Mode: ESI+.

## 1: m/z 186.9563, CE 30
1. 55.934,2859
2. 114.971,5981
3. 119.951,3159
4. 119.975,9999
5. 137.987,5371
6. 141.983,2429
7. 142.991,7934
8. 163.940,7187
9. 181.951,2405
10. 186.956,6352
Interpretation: Reads as inorganic or metal-containing ion. Estimated probability 0.80. RT 4.0 min.

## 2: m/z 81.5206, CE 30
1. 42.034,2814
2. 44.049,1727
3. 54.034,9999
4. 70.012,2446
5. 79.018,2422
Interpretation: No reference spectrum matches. Formula: undetermined. RT 4.0 min.

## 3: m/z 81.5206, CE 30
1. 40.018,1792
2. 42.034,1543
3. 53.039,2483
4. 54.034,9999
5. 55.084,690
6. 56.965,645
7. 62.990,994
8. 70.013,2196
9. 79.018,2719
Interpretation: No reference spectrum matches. Formula: undetermined. RT 4.1 min.

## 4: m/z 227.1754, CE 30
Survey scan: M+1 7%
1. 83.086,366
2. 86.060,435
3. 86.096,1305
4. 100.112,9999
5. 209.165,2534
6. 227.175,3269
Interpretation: Fragment formulas: 209.165 C12H21N2O+, 100.112 C6H14N+, 86.096 C5H12N+, 86.060 C4H8NO+. Tentatively 1,8-diazacyclotetradecane-2,7-dione, O=C1CCCCC(=O)NCCCCCCN1 (C12H22N2O2, [M+H]+). Estimated probability 0.52. RT 4.0 min.
Structure candidates for C12H22N2O2 [M+H]+, most likely first: 1,8-diazacyclotetradecane-2,7-dione, O=C1CCCCC(=O)NCCCCCCN1: 0.52; none of these: 0.48

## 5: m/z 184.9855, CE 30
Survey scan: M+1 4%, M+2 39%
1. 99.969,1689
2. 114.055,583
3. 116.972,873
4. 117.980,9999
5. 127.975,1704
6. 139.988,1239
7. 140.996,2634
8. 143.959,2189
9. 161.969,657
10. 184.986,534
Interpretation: Reads as inorganic or metal-containing ion. Estimated probability 0.80. RT 4.0 min.

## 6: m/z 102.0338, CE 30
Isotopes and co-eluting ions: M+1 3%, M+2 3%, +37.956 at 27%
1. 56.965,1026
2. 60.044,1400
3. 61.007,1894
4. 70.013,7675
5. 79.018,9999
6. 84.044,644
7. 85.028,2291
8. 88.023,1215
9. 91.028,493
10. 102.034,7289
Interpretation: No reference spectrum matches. Formula: undetermined. RT 4.0 min.

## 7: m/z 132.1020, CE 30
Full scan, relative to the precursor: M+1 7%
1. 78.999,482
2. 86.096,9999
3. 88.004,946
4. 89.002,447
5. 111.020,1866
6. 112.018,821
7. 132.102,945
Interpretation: C6H14NO2+; most likely C6H13NO2 as [M+H]+. No structure assigned. Class: Carboxylic acids and derivatives. A better scan would help confirm this. Estimated probability 0.93. RT 4.0 min.
Structure candidates for C6H13NO2 [M+H]+, most likely first: Leucine, CC(C)CC(N)C(=O)O: 0.12; Isoleucine, CCC(C)C(N)C(=O)O: 0.06; Norleucine, CCCCC(N)C(=O)O: 0.04; none of these: 0.78

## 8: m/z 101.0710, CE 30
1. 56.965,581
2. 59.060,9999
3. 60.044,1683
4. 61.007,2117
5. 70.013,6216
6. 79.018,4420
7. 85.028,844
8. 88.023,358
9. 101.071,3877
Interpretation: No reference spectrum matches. Formula: undetermined. Neutral losses: C2H2O to 59.060. Low-mass fragments fit 60.044 C2H6NO+, 59.060 C2H7N2+. The spectrum may be mixed. RT 4.1 min.

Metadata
Organism: Lacticaseibacillus casei
Instrument: Thermo Orbitrap Exploris 120
Dose: 1.5 mM
Time: 2 hours
Genotype: evolved strain
Material: bacterial cells
Method: positive ion mode, reversed phase
Medium: MRS
Treatment: hydrogen peroxide oxidative stress
Data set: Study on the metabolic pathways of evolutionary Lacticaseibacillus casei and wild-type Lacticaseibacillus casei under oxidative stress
